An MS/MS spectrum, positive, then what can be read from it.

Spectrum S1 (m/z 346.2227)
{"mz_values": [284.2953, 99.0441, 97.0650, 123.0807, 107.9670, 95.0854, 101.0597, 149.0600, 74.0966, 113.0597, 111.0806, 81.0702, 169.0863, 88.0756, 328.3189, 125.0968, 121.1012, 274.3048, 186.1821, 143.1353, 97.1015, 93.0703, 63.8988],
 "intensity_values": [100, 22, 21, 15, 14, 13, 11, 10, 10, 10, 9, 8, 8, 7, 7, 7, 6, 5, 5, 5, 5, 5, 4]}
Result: Best ion formula, uncertain: C17H32NO6+. It comes off at 304 s.

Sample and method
Source: Homo sapiens
Acquired on: Q Exactive
Material: tooth crown (enamel and dentin)
Treatment: hydrogen peroxide bleaching
Method: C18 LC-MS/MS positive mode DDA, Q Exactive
Title: phase 3 300 human teeth samples
Keywords: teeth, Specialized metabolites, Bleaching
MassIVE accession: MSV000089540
